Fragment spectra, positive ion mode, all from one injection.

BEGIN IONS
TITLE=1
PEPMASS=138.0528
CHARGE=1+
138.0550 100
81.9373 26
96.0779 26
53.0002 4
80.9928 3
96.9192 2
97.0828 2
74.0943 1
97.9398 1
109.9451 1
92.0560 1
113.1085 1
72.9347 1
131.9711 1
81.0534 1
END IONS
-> Ion formula probably C7H8NO2+. Observed at 0.2 min.

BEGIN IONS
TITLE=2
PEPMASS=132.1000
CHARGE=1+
59.0717 100
58.0646 91 C3H8N+ (loss of C3H6O2)
132.1017 71 C6H14NO2+ (precursor)
73.0267 45 C3H5O2+ (loss of C3H9N)
106.0645 16
107.0465 14
77.0364 13
78.0301 12
119.0363 10
79.0515 10
93.0546 9
107.0629 9
60.0825 8
54.0309 8
61.0748 8
86.0043 8
115.0531 8
81.0444 7
END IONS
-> The ion is C6H14NO2+. A better scan would help confirm this. (p = 0.97). Observed at 0.5 min.
Possible structures (probability): (2-hydroxy-3-oxopropyl)-trimethylazanium, C[N+](C)(C)CC(O)C=O as [M]+, p=0.16; Beta-alanine betaine, C[N+](C)(C)CCC(=O)[O-] as [M+H]+, p=0.07; not listed, p=0.77

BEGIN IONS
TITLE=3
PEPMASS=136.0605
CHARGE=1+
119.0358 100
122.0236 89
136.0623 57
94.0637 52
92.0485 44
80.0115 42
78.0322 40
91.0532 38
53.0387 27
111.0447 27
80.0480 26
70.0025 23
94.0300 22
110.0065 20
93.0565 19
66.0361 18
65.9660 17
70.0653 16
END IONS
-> Ion formula probably C5H6N5+. Much of the strong signal is not assigned to this ion. Observed at 0.5 min.

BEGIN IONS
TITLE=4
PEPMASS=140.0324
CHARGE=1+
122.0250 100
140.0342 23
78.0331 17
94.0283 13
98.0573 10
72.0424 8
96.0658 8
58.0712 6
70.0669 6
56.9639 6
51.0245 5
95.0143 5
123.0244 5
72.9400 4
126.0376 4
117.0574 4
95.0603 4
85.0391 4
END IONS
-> Ion formula probably C6H6NO3+. Observed at 0.5 min.

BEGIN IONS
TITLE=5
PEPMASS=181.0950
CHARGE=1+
125.0579 100 C7H9O2+ (loss of C2H4N2)
84.0330 48
153.0897 47
72.0684 43
123.0287 24
122.0517 23
124.0625 21
127.0736 21 C7H11O2+ (loss of C2H2N2)
73.0273 21 C3H5O2+
120.0325 20
119.9935 20
138.0739 19
80.0127 18 C4H2NO+
95.0389 18
100.0121 18
95.0492 17 C6H7O+ (loss of C3H6N2O)
123.0389 14
71.0581 13
END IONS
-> Ion formula probably C9H13N2O2+. A better scan would help confirm this. (p = 0.88). Observed at 0.6 min.

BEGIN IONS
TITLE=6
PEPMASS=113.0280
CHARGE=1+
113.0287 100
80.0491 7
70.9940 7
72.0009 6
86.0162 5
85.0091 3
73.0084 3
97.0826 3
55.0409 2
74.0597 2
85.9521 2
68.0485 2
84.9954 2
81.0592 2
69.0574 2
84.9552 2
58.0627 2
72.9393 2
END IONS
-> Losses from the precursor: HCN to 86.0162. Observed at 0.6 min.

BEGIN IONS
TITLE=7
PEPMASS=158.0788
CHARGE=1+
56.0483 100 C3H6N+
77.0385 62 C6H5+ (loss of CH7NO3)
84.0420 31
93.0539 30 C3H9O3+ (loss of C4H3N)
57.0317 27 C3H5O+
120.0539 23
56.0333 19
51.0217 18 C4H3+
142.0877 17
85.9849 16
59.0490 15 C3H7O+ (loss of C4H5NO2)
57.0492 15
89.0349 12
70.0614 12
58.0621 11
90.0432 11
130.0590 10
58.9925 10
END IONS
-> The ion is C7H12NO3+. A better scan would help confirm this. (p = 0.93). Observed at 0.7 min.

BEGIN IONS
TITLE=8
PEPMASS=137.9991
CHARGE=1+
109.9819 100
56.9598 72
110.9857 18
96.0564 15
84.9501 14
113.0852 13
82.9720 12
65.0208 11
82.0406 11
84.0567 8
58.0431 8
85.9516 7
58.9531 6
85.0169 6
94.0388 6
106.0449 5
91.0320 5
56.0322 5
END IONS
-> Reads as inorganic or metal-containing ion. (p = 0.80). Observed at 0.8 min.

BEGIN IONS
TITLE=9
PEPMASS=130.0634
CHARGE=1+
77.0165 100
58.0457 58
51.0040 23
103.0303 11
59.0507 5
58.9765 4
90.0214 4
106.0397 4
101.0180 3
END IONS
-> Ion formula probably C9H8N+. A better scan would help confirm this. Much of the strong signal is not assigned to this ion. Observed at 0.8 min.

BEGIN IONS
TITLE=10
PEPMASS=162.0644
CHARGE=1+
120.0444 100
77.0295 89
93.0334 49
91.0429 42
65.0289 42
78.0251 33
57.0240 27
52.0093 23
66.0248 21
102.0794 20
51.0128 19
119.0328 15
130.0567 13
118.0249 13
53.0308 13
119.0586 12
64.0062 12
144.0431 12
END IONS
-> Ion formula probably C8H8N3O+. A better scan would help confirm this. Much of the strong signal is not assigned to this ion. Observed at 0.9 min.

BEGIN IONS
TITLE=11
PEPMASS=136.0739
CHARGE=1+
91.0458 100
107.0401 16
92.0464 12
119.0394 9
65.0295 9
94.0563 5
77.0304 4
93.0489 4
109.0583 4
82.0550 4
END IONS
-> The ion is C8H10NO+. A better scan would help confirm this. Much of the strong signal is not assigned to this ion. Observed at 0.9 min.

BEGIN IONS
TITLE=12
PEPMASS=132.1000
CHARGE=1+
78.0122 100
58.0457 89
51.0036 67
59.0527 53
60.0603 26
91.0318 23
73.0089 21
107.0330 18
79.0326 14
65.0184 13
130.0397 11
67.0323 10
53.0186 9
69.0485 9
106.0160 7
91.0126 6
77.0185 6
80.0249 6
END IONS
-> Ion formula probably C6H14NO2+. A better scan would help confirm this. Much of the strong signal is not assigned to this ion. Observed at 0.9 min.

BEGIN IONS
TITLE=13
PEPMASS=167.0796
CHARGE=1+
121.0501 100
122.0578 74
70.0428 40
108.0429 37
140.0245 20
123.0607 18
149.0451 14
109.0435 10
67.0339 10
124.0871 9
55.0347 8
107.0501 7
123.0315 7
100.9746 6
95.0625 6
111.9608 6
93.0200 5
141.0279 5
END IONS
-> Ion formula probably C8H11N2O2+. Much of the strong signal is not assigned to this ion. Observed at 1.0 min.

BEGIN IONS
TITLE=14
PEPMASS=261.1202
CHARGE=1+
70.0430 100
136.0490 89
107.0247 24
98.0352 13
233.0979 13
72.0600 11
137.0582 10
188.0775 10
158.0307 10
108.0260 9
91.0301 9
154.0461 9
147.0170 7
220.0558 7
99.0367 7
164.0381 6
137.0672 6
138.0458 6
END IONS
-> Ion formula probably C14H17N2O3+. A better scan would help confirm this. Much of the strong signal is not assigned to this ion. Observed at 1.0 min.

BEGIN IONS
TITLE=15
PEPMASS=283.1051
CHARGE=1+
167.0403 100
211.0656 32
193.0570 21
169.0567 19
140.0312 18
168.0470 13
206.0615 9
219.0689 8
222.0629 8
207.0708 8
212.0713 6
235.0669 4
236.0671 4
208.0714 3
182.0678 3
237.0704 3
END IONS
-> Ion formula probably C16H15N2O3+. A better scan would help confirm this. Much of the strong signal is not assigned to this ion. Observed at 1.1 min.

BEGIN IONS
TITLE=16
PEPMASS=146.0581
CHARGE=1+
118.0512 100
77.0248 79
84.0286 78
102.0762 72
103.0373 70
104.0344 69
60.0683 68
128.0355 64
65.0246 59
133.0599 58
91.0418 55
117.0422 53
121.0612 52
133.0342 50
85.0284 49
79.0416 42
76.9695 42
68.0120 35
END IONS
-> Ion formula probably C9H8NO+. A better scan would help confirm this. Observed at 1.1 min.

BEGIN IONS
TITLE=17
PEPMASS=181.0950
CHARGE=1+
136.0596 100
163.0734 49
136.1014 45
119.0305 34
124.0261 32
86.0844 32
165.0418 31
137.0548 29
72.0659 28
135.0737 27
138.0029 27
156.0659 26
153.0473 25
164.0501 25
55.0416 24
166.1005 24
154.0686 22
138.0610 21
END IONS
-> The ion is C9H13N2O2+. A better scan would help confirm this. Observed at 1.1 min.

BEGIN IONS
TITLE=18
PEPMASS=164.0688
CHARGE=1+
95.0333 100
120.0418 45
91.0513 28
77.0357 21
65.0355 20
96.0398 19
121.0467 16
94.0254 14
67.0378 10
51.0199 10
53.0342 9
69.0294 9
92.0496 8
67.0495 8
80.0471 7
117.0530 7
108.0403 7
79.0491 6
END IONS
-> The ion is C9H10NO2+. A better scan would help confirm this. Much of the strong signal is not assigned to this ion. Observed at 1.1 min.

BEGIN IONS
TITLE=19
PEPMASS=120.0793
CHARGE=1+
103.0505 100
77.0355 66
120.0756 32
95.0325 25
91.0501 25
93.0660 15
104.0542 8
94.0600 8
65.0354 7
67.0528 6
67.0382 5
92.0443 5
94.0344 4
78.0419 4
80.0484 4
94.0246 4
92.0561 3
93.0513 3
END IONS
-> The ion is C8H10N+. A better scan would help confirm this. Observed at 1.1 min.

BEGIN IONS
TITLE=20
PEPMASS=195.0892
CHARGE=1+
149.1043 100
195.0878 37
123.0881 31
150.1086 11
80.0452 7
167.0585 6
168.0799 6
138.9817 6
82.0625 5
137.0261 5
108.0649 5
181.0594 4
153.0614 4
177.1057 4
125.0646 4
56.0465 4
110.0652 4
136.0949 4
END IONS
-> Ion formula probably C13H11N2+. A better scan would help confirm this. Much of the strong signal is not assigned to this ion. Observed at 1.1 min.

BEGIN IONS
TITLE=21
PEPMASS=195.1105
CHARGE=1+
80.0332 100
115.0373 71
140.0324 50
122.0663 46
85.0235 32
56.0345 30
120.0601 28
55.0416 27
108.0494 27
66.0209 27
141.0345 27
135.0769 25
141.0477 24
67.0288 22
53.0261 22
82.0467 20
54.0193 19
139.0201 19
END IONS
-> Ion formula probably C10H15N2O2+. A better scan would help confirm this. Much of the strong signal is not assigned to this ion. Observed at 1.2 min.

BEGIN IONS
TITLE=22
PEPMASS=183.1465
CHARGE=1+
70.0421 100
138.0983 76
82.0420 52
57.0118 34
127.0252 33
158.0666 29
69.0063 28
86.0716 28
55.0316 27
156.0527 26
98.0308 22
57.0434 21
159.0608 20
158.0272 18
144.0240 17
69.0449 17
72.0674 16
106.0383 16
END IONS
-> Ion formula probably C10H19N2O+. A better scan would help confirm this. Much of the strong signal is not assigned to this ion. Observed at 1.2 min.

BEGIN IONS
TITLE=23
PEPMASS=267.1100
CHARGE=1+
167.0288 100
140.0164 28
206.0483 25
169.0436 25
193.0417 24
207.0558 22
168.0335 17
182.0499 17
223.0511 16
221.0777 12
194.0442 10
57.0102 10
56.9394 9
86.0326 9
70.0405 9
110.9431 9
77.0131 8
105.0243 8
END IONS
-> Ion formula probably C16H15N2O2+. A better scan would help confirm this. Much of the strong signal is not assigned to this ion. Observed at 1.2 min.

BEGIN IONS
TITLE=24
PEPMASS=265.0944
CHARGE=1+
167.0250 100
206.0475 69
219.0565 29
205.0403 27
140.0143 25
207.0516 17
220.0576 12
168.0304 11
169.0385 11
223.0463 9
112.9983 6
141.0723 6
193.0423 6
211.0479 6 C12H7N2O2+ (loss of C4H6)
218.0424 5
208.0602 5
83.0183 4
195.0569 4
END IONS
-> [M+H]+ of C16H12N2O2; best candidate, uncertain: Perlolyrine, OCc1ccc(-c2nccc3c2[nH]c2ccccc23)o1. A better scan would help confirm this. (p = 0.58). Observed at 1.3 min.
Possible structures for C16H12N2O2 [M+H]+ (probability): Perlolyrine, OCc1ccc(-c2nccc3c2[nH]c2ccccc23)o1, p=0.58; not listed, p=0.42

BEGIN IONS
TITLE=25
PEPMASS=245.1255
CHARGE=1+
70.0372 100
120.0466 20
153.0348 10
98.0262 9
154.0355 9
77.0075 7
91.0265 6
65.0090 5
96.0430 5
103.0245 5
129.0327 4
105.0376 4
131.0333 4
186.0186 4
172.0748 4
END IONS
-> Ion formula probably C14H17N2O2+. A better scan would help confirm this. Much of the strong signal is not assigned to this ion. Observed at 1.3 min.

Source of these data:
Source: Antarctic bacteria
MS platform: Agilent QTOF
Run details: medium: R2YE; treatment: untreated control
Study: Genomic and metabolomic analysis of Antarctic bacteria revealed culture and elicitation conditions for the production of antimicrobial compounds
